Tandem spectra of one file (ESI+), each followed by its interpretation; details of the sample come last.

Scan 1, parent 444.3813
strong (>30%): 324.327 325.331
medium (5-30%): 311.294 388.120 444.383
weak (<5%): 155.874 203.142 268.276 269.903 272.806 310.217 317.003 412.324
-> Reads as siloxane background ion. This scan alone may not settle the call. Confidence 0.93. RT = 610 s

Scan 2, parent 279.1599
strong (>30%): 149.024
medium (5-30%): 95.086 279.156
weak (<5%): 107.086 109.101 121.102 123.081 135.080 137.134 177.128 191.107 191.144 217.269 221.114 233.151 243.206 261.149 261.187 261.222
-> Ion C16H23O4+, likely [M+H]+ of C16H22O4; structure open. Likely class: Benzene and substituted derivatives. Confidence 0.95. RT = 599 s.
Annotated peaks: 177.128 = C12H17O+; 149.024 = C8H5O3+; 95.086 = C7H11+
Chance of each structure for C16H22O4 [M+H]+: Dibutyl phthalate, CCCCOC(=O)c1ccccc1C(=O)OCCCC 0.30; Diisobutyl phthalate, CC(C)COC(=O)c1ccccc1C(=O)OCC(C)C 0.07; MEHP, CCCCC(CC)COC(=O)c1ccccc1C(=O)O 0.05; other 0.58

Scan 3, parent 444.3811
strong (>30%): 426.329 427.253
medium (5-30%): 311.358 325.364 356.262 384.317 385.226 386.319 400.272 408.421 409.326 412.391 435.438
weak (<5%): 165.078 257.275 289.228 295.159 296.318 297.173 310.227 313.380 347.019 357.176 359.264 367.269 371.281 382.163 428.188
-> Tentative composition C24H50N3O4+. This scan alone may not settle the call. RT = 590 s

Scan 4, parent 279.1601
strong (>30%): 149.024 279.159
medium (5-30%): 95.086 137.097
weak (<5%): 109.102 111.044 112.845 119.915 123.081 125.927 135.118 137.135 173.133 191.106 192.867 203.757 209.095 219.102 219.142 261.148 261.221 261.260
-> Ion C16H23O4+, likely [M+H]+ of C16H22O4; structure open. Likely class: Benzene and substituted derivatives. Confidence 0.95. RT = 607 s.
Annotated peaks: 279.159 = C16H23O4+ precursor; 149.024 = C8H5O3+; 137.097 = C9H13O+; 109.102 = C8H13+; 95.086 = C7H11+
Chance of each structure for C16H22O4 [M+H]+: Dibutyl phthalate, CCCCOC(=O)c1ccccc1C(=O)OCCCC 0.30; Diisobutyl phthalate, CC(C)COC(=O)c1ccccc1C(=O)OCC(C)C 0.07; MEHP, CCCCC(CC)COC(=O)c1ccccc1C(=O)O 0.05; other 0.58

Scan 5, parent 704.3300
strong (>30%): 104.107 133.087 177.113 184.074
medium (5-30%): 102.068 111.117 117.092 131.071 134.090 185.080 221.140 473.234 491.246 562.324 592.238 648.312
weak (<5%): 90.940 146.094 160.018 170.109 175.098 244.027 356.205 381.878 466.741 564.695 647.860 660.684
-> Fragments with one fitting formula: 133.087 C6H13O3+, 117.092 C6H13O2+, 111.117 C8H15+, 104.107 C5H14NO+. Commonly read as 133.087 (polyethylene glycol unit), 104.107 (choline), though other structures fit. RT = 598 s

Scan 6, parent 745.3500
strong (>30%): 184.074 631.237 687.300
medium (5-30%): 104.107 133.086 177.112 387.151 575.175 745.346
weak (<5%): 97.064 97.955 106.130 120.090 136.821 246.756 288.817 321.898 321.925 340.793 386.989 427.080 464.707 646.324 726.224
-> Fragments with one fitting formula: 133.086 C6H13O3+, 104.107 C5H14NO+. Commonly read as 133.086 (polyethylene glycol unit), though other structures fit. RT = 593 s

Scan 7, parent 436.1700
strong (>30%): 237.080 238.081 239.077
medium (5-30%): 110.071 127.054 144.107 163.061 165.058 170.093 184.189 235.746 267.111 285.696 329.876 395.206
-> Fragments with one fitting formula: 170.093 C7H12N3O2+, 163.061 C6H11O5+, 110.071 C5H8N3+. Commonly read as 163.061 (hexose oxonium), though other structures fit. RT = 605 s

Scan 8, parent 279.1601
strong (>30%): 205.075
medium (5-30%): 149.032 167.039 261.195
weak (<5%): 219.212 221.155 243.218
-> Composition C16H23O4+; not identified further. This scan alone may not settle the call. Much of the strong signal is not assigned to this ion. RT = 608 s

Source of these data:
Acquired on: LTQ Velos ETD
Run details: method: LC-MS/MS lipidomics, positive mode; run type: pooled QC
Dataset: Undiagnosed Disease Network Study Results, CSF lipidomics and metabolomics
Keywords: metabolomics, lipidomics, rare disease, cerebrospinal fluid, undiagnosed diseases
